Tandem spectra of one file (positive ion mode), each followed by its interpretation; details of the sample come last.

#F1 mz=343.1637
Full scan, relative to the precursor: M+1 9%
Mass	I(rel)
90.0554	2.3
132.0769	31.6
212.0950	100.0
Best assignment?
Unknown. Retention 451 s. Collision energy 35.

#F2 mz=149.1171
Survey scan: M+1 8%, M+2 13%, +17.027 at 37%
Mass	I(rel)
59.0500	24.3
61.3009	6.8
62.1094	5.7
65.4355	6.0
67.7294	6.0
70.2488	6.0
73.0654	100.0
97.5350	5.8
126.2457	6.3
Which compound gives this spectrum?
Likely formula C7H16O3 ([M+H]+, ion C7H17O3+). (p = 0.98). Retention 1135 s. Collision energy 35.
Possible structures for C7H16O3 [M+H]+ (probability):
  1-(1-methoxypropan-2-yloxy)propan-2-ol, COCC(C)OCC(C)O, p=21%
  2-(2-methoxypropoxy)propan-1-ol, COC(C)COC(C)CO, p=3%
  other, p=76%
Peaks:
  59.0500: C3H7O+ loss of C4H10O2
  73.0654: C4H9O+ loss of C3H8O2

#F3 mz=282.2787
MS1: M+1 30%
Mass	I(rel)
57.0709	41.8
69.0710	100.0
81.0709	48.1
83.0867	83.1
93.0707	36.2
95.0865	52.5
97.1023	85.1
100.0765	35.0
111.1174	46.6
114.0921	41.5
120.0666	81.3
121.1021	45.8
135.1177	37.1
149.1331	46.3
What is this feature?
Likely formula C18H35NO ([M+H]+, ion C18H36NO+). (p = 0.73). Retention 497 s. Collision energy 35.
Peaks:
  57.0709: C4H9+
  69.0710: C5H9+
  81.0709: C6H9+
  93.0707: C7H9+
  95.0865: C7H11+
  97.1023: C7H13+
  100.0765: C5H10NO+
  111.1174: C8H15+
  114.0921: C6H12NO+
  121.1021: C9H13+
  135.1177: C10H15+
  149.1331: C11H17+

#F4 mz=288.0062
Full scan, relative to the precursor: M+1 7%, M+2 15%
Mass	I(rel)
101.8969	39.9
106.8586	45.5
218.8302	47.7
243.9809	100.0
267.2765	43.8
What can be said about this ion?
Likely inorganic or metal-containing ion. (p = 0.65). Retention 1032 s. Collision energy 35.

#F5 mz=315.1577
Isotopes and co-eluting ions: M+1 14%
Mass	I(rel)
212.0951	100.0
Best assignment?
Tentative formulas, best first: C13H24N4O3P+ (78% of fragment height). Retention 291 s. Collision energy 35.

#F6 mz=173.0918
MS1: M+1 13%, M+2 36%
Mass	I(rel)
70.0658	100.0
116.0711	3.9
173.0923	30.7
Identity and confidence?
[M+H]+ of C7H12N2O3; a weak lead is Glycyl-L-proline, NCC(=O)N1CCCC1C(=O)O or something close to it. Class: Carboxylic acids and derivatives. (p = 0.59). Retention 361 s. Collision energy 35.
Possible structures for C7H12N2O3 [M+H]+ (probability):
  Glycyl-L-proline, NCC(=O)N1CCCC1C(=O)O, p=59%
  H-pro-gly-oh, O=C(O)CNC(=O)C1CCCN1, p=3%
  other, p=38%
Peaks:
  70.0658: C4H8N+
  173.0923: C7H13N2O3+ precursor

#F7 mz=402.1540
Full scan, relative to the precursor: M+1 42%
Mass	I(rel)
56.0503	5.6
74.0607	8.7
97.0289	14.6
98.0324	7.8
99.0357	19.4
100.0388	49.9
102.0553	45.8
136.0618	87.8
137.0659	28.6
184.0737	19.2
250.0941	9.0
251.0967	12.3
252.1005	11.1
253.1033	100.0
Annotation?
Small ions: 102.0553 C4H8NO2+, 100.0388 C4H6NO2+, 97.0289 C5H5O2+, 74.0607 C3H8NO+, 56.0503 C3H6N+. Retention 494 s. Collision energy 35.

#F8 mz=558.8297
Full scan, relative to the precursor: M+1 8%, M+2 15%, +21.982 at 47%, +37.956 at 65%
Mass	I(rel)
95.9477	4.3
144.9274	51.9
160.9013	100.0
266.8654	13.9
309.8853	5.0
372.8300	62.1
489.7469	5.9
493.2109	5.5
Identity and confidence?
Likely inorganic or metal-containing ion. (p = 0.80). Retention 1042 s. Collision energy 35.

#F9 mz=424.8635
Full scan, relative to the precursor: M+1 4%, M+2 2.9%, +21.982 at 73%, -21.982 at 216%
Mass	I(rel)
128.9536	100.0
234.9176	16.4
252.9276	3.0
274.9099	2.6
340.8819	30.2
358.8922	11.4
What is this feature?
Likely inorganic or metal-containing ion. (p = 0.80). Retention 995 s. Collision energy 35.

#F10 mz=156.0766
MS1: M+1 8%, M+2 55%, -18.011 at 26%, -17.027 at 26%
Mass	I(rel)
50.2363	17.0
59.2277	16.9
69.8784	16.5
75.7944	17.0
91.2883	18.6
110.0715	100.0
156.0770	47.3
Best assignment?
Tentatively histidine, NC(Cc1c[nH]cn1)C(=O)O (C6H9N3O2, [M+H]+). A better scan would help confirm this. (p = 0.69). Retention 1045 s. Collision energy 35.
Possible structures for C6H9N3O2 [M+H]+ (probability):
  histidine, NC(Cc1c[nH]cn1)C(=O)O, p=69%
  NC(Cc1cn2n1C2)C(=O)O, p=3%
  2-amino-3-(4H-pyrazol-3-yl)propanoic acid, NC(CC1=NN=CC1)C(=O)O, p=3%
  other, p=25%
Peaks:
  110.0715: C5H8N3+ loss of CH2O2
  156.0770: C6H10N3O2+ precursor

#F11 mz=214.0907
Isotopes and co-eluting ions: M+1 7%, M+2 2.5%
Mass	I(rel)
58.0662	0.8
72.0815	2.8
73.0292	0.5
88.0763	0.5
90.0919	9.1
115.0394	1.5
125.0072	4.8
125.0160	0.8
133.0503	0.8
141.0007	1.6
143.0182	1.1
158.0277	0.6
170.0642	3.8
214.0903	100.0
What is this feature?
Ion formula probably C7H18NO4S+. What was isolated is the M+2 isotope of that ion. (p = 0.68). Retention 419 s. Collision energy 35.

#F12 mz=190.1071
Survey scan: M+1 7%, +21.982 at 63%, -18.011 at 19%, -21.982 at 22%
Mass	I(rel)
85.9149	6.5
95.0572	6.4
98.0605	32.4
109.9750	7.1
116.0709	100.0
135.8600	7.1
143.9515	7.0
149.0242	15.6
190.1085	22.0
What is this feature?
Ion formula C8H16NO4+; adduct and structure open. Class: Carboxylic acids and derivatives. A better scan would help confirm this. (p = 0.98). Retention 1292 s. Collision energy 35.
Peaks:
  98.0605: C5H8NO+ loss of C3H8O3
  116.0709: C5H10NO2+ loss of C3H6O2
  190.1085: C8H16NO4+ precursor

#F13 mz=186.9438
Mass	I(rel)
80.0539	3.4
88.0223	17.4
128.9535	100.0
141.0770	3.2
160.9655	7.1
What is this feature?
Likely inorganic or metal-containing ion. (p = 0.80) The spectrum may be mixed. Retention 974 s. Collision energy 35.

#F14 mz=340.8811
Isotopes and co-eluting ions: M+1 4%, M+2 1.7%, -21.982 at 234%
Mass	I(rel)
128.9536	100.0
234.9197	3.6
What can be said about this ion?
Likely inorganic or metal-containing ion. A better scan would help confirm this. (p = 0.78). Retention 1011 s. Collision energy 35.

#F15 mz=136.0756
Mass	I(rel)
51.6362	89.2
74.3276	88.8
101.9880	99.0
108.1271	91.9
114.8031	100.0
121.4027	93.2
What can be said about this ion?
Ion formula C8H10NO+; adduct and structure open. May be an in-source fragment. Much of the strong signal is not assigned to this ion. The spectrum may be mixed. Retention 407 s. Collision energy 35.

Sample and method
Source: Mus musculus
Instrument: Thermo Q Exactive Orbitrap
Health: normal pregnancy (euglycemic)
Material: fetal brain
Time: embryonic day 10
Treatment: 13C-glucose infusion of dam for 3 hours
Genotype: wild type dam
Sample: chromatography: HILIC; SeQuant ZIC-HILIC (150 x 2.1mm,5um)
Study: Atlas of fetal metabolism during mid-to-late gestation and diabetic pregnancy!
